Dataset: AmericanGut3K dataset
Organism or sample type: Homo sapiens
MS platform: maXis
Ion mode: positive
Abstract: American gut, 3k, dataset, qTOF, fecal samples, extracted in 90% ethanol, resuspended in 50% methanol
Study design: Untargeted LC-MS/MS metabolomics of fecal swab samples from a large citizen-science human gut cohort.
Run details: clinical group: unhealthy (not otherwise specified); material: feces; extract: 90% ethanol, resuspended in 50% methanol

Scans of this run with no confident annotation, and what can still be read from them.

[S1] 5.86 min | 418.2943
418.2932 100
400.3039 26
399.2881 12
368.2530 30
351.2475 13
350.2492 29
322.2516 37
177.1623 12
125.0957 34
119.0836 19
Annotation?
Tentative composition C25H40NO4+.

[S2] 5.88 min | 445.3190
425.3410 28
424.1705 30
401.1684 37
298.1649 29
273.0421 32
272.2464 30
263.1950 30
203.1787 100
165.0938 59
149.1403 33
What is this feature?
Small ions: 149.1403 C5H17N4O+. No confident formula. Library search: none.

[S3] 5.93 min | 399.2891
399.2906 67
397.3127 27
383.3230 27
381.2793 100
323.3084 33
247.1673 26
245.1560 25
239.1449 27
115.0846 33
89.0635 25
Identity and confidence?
Composition C26H39O3+; not identified further. Some main peaks are unassigned, so the spectrum may be mixed.

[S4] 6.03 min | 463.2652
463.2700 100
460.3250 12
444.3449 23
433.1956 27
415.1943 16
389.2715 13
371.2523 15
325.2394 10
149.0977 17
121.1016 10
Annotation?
Small ions: 121.1016 C9H13+. No confident formula. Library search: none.

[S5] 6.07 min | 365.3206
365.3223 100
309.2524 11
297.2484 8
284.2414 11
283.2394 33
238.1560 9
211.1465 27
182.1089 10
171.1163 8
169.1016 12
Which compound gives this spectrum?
Tentative composition C27H41+. This spectrum alone may not be enough to confirm it.

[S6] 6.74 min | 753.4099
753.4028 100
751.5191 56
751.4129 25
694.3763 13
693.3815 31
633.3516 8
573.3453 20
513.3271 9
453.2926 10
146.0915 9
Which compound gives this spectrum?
Precursor loses C6H12O6 to 573.3453. Small ions: 146.0915 C5H12N3O2+. No confident formula. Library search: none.

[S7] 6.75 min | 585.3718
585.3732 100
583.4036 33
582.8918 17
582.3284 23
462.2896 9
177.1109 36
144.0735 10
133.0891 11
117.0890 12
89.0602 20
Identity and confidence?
Small ions: 89.0602 C4H9O2+. Commonly read as 89.0602 (polyethylene glycol unit), though other structures fit. No confident formula. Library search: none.

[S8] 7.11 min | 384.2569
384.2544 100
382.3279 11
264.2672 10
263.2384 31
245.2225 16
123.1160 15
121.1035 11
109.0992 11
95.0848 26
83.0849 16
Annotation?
Small ions: 95.0848 C7H11+, 83.0849 C6H11+. No confident formula. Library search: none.

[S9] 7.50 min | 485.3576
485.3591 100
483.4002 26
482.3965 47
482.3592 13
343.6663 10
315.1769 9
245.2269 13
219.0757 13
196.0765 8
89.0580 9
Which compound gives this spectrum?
Tentative composition C29H50NaO4+. This ion alone may not settle the call.

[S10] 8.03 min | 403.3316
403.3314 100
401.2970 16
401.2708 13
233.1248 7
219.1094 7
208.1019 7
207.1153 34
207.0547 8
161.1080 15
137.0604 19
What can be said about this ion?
Small ions: 137.0604 C8H9O2+. No confident formula. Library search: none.

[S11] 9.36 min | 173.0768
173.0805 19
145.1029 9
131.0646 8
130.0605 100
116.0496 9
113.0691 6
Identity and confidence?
Tentative composition C9H11NNaO+. What was isolated is the M+1 isotope of that ion.

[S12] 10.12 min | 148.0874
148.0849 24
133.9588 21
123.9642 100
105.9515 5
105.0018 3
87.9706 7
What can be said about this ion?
Reads as inorganic or metal-containing ion. This scan alone may not settle the call. (p = 0.59)
